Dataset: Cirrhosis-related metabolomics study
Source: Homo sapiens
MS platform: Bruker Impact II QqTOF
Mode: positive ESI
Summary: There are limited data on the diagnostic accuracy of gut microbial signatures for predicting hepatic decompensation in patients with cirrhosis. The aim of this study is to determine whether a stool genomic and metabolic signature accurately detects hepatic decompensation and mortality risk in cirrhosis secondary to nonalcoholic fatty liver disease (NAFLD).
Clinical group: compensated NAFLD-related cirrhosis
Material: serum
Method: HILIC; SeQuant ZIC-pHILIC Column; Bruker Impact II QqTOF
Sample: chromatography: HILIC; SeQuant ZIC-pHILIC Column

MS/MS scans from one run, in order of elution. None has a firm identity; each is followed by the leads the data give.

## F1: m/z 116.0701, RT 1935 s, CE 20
	mz 70.065 intensity 43 (C4H8N+ loss of CH2O2)
	mz 72.080 intensity 100 (C4H10N+ loss of CO2)
Which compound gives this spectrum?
C5H10NO2+; most likely C5H9NO2 as [M+H]+. No structure assigned. A better scan would help confirm this. (p = 0.89).
Structure candidates for C5H9NO2 [M+H]+, most likely first: 0.26 Proline, O=C(O)C1CCCN1 | 0.05 3,5-dimethyl-1,3-oxazolidin-2-one, CC1CN(C)C(=O)O1 | 0.69 other

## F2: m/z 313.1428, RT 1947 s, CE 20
	mz 91.054 intensity 100 (C7H7+)
	mz 149.022 intensity 25 (C8H5O3+)
	mz 311.203 intensity 20
Best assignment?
Tentatively Benzyl butyl phthalate, CCCCOC(=O)c1ccccc1C(=O)OCc1ccccc1 or a related isomer (C19H20O4, [M+H]+). Class: Benzene and substituted derivatives. (p = 0.58).
Structure candidates for C19H20O4 [M+H]+, most likely first: 0.58 Benzyl butyl phthalate, CCCCOC(=O)c1ccccc1C(=O)OCc1ccccc1 | 0.42 other

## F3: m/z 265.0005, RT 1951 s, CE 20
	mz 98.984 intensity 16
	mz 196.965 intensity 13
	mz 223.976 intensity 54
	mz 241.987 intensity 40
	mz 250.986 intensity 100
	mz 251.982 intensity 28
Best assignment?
Likely inorganic or metal-containing ion. (p = 0.80)

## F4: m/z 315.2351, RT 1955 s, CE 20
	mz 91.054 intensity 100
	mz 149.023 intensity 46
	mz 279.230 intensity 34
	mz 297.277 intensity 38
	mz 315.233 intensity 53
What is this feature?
Ion formula probably C21H31O2+.

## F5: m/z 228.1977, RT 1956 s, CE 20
	mz 67.054 intensity 40 (C5H7+)
	mz 81.069 intensity 31 (C6H9+)
	mz 95.085 intensity 100 (C7H11+)
	mz 109.101 intensity 30 (C8H13+)
Identity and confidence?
Ion formula C13H26NO2+; adduct and structure open. A better scan would help confirm this. (p = 0.93)

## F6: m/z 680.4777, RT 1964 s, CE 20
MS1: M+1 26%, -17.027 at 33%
	mz 607.392 intensity 17 (C38H56O4P+ loss of C4H11N)
	mz 608.399 intensity 9
	mz 663.451 intensity 100 (C42H64O4P+ loss of NH3)
	mz 664.460 intensity 49
	mz 665.458 intensity 15
What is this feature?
Ion formula probably C42H67NO4P+. This spectrum alone may not be enough to confirm it. (p = 0.54).
Structure candidates for C42H63O4P [M+NH4]+, most likely first: 0.29 Tris(2,4-di-tert-butylphenyl)phosphate, CC(C)(C)c1ccc(OP(=O)(Oc2ccc(C(C)(C)C)cc2C(C)(C)C)Oc2ccc(C(C)(C)C)cc2C(C)(C)C)c(C(C)(C)C)c1 | 0.71 other

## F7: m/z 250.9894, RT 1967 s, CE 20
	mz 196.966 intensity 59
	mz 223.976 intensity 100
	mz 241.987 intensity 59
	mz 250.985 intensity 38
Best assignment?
Likely inorganic or metal-containing ion. (p = 0.80)

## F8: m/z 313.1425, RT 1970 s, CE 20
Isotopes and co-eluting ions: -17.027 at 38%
	mz 91.054 intensity 100 (C7H7+)
	mz 149.024 intensity 41 (C8H5O3+)
	mz 311.201 intensity 26
Which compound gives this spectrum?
Tentatively Benzyl butyl phthalate, CCCCOC(=O)c1ccccc1C(=O)OCc1ccccc1 or a related isomer (C19H20O4, [M+H]+). Class: Benzene and substituted derivatives. (p = 0.58).
Structure candidates for C19H20O4 [M+H]+, most likely first: 0.58 Benzyl butyl phthalate, CCCCOC(=O)c1ccccc1C(=O)OCc1ccccc1 | 0.42 other

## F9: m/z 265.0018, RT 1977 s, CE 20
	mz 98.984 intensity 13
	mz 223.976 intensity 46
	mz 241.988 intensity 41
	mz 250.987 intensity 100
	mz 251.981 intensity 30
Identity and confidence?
Likely inorganic or metal-containing ion. (p = 0.80)

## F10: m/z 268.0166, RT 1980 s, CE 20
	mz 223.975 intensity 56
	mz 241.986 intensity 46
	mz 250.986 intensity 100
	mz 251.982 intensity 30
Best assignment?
Likely inorganic or metal-containing ion. (p = 0.80)

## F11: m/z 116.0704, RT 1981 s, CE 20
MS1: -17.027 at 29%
	mz 70.065 intensity 34 (C4H8N+ loss of CH2O2)
	mz 72.081 intensity 100 (C4H10N+ loss of CO2)
What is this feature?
C5H10NO2+; most likely C5H9NO2 as [M+H]+. No structure assigned. A better scan would help confirm this. (p = 0.89).
Structure candidates for C5H9NO2 [M+H]+, most likely first: 0.26 Proline, O=C(O)C1CCCN1 | 0.05 3,5-dimethyl-1,3-oxazolidin-2-one, CC1CN(C)C(=O)O1 | 0.69 other

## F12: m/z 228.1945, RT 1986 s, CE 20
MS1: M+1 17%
	mz 81.070 intensity 56 (C6H9+)
	mz 95.085 intensity 100 (C7H11+)
	mz 109.101 intensity 73 (C8H13+)
What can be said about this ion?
Ion formula C13H26NO2+; adduct and structure open. (p = 1.00)

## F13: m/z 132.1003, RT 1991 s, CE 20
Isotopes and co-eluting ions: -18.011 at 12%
	mz 72.044 intensity 20 (C3H6NO+ loss of C3H8O)
	mz 86.096 intensity 100 (C5H12N+ loss of CH2O2)
Which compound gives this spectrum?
C6H14NO2+; most likely C6H13NO2 as [M+H]+. No structure assigned. Class: Carboxylic acids and derivatives. A better scan would help confirm this. (p = 0.92).
Structure candidates for C6H13NO2 [M+H]+, most likely first: 0.48 Isoleucine, CCC(C)C(N)C(=O)O | 0.08 Leucine, CC(C)CC(N)C(=O)O | 0.03 Norleucine, CCCCC(N)C(=O)O | 0.41 other

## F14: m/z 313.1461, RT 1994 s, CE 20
	mz 91.054 intensity 100 (C7H7+)
	mz 149.023 intensity 55 (C8H5O3+)
	mz 311.203 intensity 26
What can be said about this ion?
Tentatively Benzyl butyl phthalate, CCCCOC(=O)c1ccccc1C(=O)OCc1ccccc1 or a related isomer (C19H20O4, [M+H]+). Class: Benzene and substituted derivatives. (p = 0.58).
Structure candidates for C19H20O4 [M+H]+, most likely first: 0.58 Benzyl butyl phthalate, CCCCOC(=O)c1ccccc1C(=O)OCc1ccccc1 | 0.42 other

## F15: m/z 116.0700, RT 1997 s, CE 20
	mz 70.064 intensity 29 (C4H8N+ loss of CH2O2)
	mz 72.081 intensity 100 (C4H10N+ loss of CO2)
Identity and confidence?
Tentatively Proline, O=C(O)C1CCCN1 (C5H9NO2, [M+H]+). A better scan would help confirm this. (p = 0.61).
Structure candidates for C5H9NO2 [M+H]+, most likely first: 0.61 Proline, O=C(O)C1CCCN1 | 0.04 Allylglycine, C=CCC(N)C(=O)O | 0.35 other

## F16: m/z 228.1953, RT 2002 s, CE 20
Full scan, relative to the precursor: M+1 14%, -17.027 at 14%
	mz 67.054 intensity 58 (C5H7+)
	mz 95.085 intensity 100 (C7H11+)
What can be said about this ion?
Ion formula C13H26NO2+; adduct and structure open. (p = 1.00)

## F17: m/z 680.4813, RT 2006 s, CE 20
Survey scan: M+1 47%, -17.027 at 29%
	mz 607.393 intensity 25 (C38H56O4P+ loss of C4H11N)
	mz 608.397 intensity 9
	mz 663.456 intensity 100 (C42H64O4P+ loss of NH3)
	mz 664.458 intensity 55
	mz 665.463 intensity 15
Identity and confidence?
Tentatively Tris(2,4-di-tert-butylphenyl)phosphate, CC(C)(C)c1ccc(OP(=O)(Oc2ccc(C(C)(C)C)cc2C(C)(C)C)Oc2ccc(C(C)(C)C)cc2C(C)(C)C)c(C(C)(C)C)c1 (C42H63O4P, [M+NH4]+). (p = 0.51).
Structure candidates for C42H63O4P [M+NH4]+, most likely first: 0.51 Tris(2,4-di-tert-butylphenyl)phosphate, CC(C)(C)c1ccc(OP(=O)(Oc2ccc(C(C)(C)C)cc2C(C)(C)C)Oc2ccc(C(C)(C)C)cc2C(C)(C)C)c(C(C)(C)C)c1 | 0.49 other

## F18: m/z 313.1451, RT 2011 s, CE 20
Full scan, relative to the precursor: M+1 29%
	mz 91.054 intensity 100 (C7H7+)
	mz 149.022 intensity 37 (C8H5O3+)
	mz 297.277 intensity 27
	mz 311.198 intensity 29
Annotation?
Tentatively Benzyl butyl phthalate, CCCCOC(=O)c1ccccc1C(=O)OCc1ccccc1 or a related isomer (C19H20O4, [M+H]+). Class: Benzene and substituted derivatives. (p = 0.57).
Structure candidates for C19H20O4 [M+H]+, most likely first: 0.57 Benzyl butyl phthalate, CCCCOC(=O)c1ccccc1C(=O)OCc1ccccc1 | 0.43 other

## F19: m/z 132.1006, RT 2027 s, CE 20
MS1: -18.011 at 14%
	mz 69.070 intensity 19 (C5H9+ loss of CH5NO2)
	mz 86.097 intensity 100 (C5H12N+ loss of CH2O2)
Best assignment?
C6H14NO2+; most likely C6H13NO2 as [M+H]+. No structure assigned. Class: Carboxylic acids and derivatives. (p = 0.99).
Structure candidates for C6H13NO2 [M+H]+, most likely first: 0.11 Isoleucine, CCC(C)C(N)C(=O)O | 0.07 Norleucine, CCCCC(N)C(=O)O | 0.82 other

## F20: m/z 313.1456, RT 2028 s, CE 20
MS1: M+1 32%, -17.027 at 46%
	mz 91.054 intensity 100 (C7H7+)
	mz 149.024 intensity 40 (C8H5O3+)
	mz 311.201 intensity 33
What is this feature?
Tentatively Benzyl butyl phthalate, CCCCOC(=O)c1ccccc1C(=O)OCc1ccccc1 or a related isomer (C19H20O4, [M+H]+). Class: Benzene and substituted derivatives. (p = 0.58).
Structure candidates for C19H20O4 [M+H]+, most likely first: 0.58 Benzyl butyl phthalate, CCCCOC(=O)c1ccccc1C(=O)OCc1ccccc1 | 0.42 other

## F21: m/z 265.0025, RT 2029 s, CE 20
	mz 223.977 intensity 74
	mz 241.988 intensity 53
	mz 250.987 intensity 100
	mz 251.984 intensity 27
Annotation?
Likely inorganic or metal-containing ion. (p = 0.80)

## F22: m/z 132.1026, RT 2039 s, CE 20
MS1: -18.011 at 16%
	mz 86.096 intensity 100 (C5H12N+ loss of CH2O2)
	mz 89.071 intensity 24
Which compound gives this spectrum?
C6H14NO2+; most likely C6H13NO2 as [M+H]+. No structure assigned. Class: Carboxylic acids and derivatives. (p = 0.99).
Structure candidates for C6H13NO2 [M+H]+, most likely first: 0.14 Leucine, CC(C)CC(N)C(=O)O | 0.08 Isoleucine, CCC(C)C(N)C(=O)O | 0.78 other
